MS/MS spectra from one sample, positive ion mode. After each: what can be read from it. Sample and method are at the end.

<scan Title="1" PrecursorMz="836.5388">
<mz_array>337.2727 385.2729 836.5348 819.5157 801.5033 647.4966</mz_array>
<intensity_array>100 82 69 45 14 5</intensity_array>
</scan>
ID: Neutral losses: NH3 to 819.5157, H2O + NH3 to 801.5033. Formula: undetermined. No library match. RT = 286 s

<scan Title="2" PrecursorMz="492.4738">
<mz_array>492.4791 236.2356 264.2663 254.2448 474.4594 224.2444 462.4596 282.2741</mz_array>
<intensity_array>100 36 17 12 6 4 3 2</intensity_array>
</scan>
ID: Tentative composition C32H62NO2+. This ion alone may not settle the call. RT = 373 s

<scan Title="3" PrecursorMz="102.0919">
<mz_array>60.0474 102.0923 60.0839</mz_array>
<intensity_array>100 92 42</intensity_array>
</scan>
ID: Tentative composition C5H12NO+. RT = 304 s

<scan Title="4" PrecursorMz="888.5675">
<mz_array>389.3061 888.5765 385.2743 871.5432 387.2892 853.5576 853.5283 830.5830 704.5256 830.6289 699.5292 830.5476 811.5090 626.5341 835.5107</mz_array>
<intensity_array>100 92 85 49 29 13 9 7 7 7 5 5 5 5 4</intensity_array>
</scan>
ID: Tentative composition C50H83NO10P+. RT = 325 s.
Assigned peaks: 385.2743 C25H37O3+ | 387.2892 C25H39O3+ | 389.3061 C25H41O3+ | 626.5341 C37H72NO6+ | 853.5576 C50H80NO8P+• | 871.5432 C50H80O10P+ (NH3 lost) | 888.5765 C50H83NO10P+ (precursor)

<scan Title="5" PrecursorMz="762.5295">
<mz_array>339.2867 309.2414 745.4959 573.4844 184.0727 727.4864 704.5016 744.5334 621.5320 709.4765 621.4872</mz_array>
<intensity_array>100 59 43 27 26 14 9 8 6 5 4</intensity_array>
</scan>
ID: Composition C40H77NO10P+; not identified further. RT = 299 s

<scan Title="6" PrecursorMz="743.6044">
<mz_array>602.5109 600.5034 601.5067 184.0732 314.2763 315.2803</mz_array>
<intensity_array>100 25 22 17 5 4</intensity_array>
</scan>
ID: Likely the lipid SM 37:2;O2 (C42H83N2O6P, [M+H]+). This scan alone may not settle the call. Estimated probability 0.87. RT = 382 s.
Assigned peaks: 184.0732 C5H15NO4P+ | 601.5067 C34H70N2O4P+

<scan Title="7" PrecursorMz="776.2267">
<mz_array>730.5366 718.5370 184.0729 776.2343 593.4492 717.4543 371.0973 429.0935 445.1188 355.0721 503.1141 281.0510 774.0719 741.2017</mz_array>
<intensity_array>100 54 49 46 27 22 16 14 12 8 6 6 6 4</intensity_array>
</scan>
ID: Likely siloxane background ion. This scan alone may not settle the call. Estimated probability 0.92. RT = 333 s

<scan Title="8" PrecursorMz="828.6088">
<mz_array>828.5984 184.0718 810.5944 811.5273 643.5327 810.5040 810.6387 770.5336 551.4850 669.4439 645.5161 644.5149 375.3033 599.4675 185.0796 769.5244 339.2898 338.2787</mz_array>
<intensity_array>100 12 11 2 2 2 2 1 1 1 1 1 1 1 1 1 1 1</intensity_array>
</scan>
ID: A weak lead: PC 38:3;O, C46H86NO9P, [M+H]+. RT = 314 s

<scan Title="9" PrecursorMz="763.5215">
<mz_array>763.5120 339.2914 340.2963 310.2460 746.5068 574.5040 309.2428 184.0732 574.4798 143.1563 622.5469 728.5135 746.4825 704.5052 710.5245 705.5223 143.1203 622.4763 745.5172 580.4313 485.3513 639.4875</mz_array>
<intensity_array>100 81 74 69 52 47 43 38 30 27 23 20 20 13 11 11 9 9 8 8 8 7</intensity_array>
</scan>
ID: A weak lead: PS 33:2, C39H72NO10P, [M+NH4]+. Estimated probability 0.58. RT = 299 s.
Assigned peaks: 184.0732 C5H15NO4P+ | 309.2428 C19H33O3+ | 485.3513 C26H50N2O4P+ | 574.5040 C33H68NO6+ | 580.4313 C30H63NO7P+ | 639.4875 C36H68N2O5P+ | 745.5172 C39H74N2O9P+ (H2O lost)

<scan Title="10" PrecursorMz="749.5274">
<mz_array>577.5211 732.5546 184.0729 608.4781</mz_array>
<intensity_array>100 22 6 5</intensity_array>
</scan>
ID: C40H78O10P+; most likely C40H77O10P as [M+H]+. No structure assigned. Class: Glycerophospholipids. Estimated probability 0.92. RT = 360 s.
Assigned peaks: 577.5211 C37H69O4+

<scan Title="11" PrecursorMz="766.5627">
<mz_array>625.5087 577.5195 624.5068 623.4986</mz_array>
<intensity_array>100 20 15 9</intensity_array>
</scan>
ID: Composition C40H81NO10P+; not identified further. RT = 362 s

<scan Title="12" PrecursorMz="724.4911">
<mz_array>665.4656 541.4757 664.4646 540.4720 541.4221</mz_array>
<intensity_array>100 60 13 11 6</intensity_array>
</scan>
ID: Tentative composition C38H72NNaO8P+. RT = 313 s

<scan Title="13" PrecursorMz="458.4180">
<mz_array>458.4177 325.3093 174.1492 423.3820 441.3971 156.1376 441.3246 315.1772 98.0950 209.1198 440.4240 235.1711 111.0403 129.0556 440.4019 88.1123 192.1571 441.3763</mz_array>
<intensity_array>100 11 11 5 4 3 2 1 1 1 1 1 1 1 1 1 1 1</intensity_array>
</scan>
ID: Tentative composition C27H56NO4+. Estimated probability 0.71. RT = 313 s.
Assigned peaks: 88.1123 C5H14N+ | 129.0556 C6H9O3+ | 156.1376 C9H18NO+ | 174.1492 C9H20NO2+ | 325.3093 C21H41O2+ | 423.3820 C27H51O3+ (H2O + NH3 lost) | 458.4177 C27H56NO4+ (precursor)

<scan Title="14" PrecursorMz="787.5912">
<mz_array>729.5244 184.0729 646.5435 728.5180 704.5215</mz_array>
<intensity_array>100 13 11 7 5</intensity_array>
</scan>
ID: Tentative composition C43H84N2O8P+. This ion alone may not settle the call. RT = 321 s

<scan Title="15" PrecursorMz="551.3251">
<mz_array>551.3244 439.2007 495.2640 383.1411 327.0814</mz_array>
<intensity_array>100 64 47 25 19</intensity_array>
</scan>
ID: Tentatively bis(2,4-ditert-butylphenyl) phenyl phosphate, CC(C)(C)c1ccc(OP(=O)(Oc2ccccc2)Oc2ccc(C(C)(C)C)cc2C(C)(C)C)c(C(C)(C)C)c1 (C34H47O4P, [M+H]+). Class: Organic phosphoric acids and derivatives. Estimated probability 0.55. RT = 338 s.
Ranked candidates for C34H47O4P [M+H]+: 0.55 bis(2,4-ditert-butylphenyl) phenyl phosphate, CC(C)(C)c1ccc(OP(=O)(Oc2ccccc2)Oc2ccc(C(C)(C)C)cc2C(C)(C)C)c(C(C)(C)C)c1 | 0.45 not listed
Assigned peaks: 383.1411 C22H24O4P+ | 439.2007 C26H32O4P+ | 495.2640 C30H40O4P+ (C4H8 lost) | 551.3244 C34H48O4P+ (precursor)

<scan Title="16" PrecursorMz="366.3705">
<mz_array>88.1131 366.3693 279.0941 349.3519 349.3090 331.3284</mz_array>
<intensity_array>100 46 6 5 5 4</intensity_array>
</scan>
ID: By mass alone: 88.1131 C5H14N+. Tentative formulas, best first: C24H48NO+, score 0.55. Top candidate: [M+H]+ of C24H47NO. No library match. RT = 325 s

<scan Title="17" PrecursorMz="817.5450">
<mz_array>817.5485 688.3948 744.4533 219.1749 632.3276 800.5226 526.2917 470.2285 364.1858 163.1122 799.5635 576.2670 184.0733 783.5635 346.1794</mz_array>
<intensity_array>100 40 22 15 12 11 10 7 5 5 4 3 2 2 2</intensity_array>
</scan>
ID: Neutral losses: NH3 to 800.5226. By mass alone: 163.1122 C11H15O+. Formula: undetermined. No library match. RT = 304 s

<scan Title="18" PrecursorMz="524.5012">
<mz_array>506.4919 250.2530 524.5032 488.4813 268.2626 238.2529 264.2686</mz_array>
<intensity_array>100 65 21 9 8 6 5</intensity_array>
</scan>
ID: A weak lead: Cer 33:1;O2, C33H65NO3, [M+H]+. Estimated probability 0.52. RT = 391 s.
Assigned peaks: 238.2529 C16H32N+ | 250.2530 C17H32N+ | 264.2686 C18H34N+ | 268.2626 C17H34NO+ | 488.4813 C33H62NO+ (2 H2O lost) | 506.4919 C33H64NO2+ (H2O lost) | 524.5032 C33H66NO3+ (precursor)

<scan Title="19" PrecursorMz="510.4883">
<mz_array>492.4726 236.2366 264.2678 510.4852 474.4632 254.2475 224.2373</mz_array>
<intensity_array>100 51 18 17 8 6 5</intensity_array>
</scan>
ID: Composition C32H64NO3+; not identified further. RT = 374 s

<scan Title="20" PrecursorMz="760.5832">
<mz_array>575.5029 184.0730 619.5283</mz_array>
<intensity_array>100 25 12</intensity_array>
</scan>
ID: Likely the lipid PC 34:1 (C42H82NO8P, [M+H]+). Estimated probability 0.80. RT = 339 s.
Assigned peaks: 184.0730 C5H15NO4P+ | 575.5029 C37H67O4+ | 619.5283 C39H71O5+

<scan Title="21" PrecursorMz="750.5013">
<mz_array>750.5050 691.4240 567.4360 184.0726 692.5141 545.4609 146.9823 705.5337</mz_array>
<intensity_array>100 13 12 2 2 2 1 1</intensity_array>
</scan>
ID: Composition C40H74NNaO8P+; not identified further. Class: Glycerophospholipids. Estimated probability 0.98. RT = 321 s.
Assigned peaks: 146.9823 C2H5NaO4P+ | 545.4609 C38H59NO+• | 750.5050 C40H74NNaO8P+ (precursor)

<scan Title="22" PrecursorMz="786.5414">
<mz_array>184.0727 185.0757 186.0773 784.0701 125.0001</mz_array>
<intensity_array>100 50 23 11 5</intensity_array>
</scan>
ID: Tentative composition C42H78N2O9P+. The selected precursor is its M+1 isotope peak. Estimated probability 0.65. RT = 385 s

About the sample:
Species: Homo sapiens
Time: 24 hours
Treatment: BSA-oleic acid
Medium: delipidated serum DMEM
Method: positive mode QTOF
Dose: 200 uM
Material: cells
Genotype: TM6SF2 wild type overexpression
Strain: HuH-7_Lok
Dataset: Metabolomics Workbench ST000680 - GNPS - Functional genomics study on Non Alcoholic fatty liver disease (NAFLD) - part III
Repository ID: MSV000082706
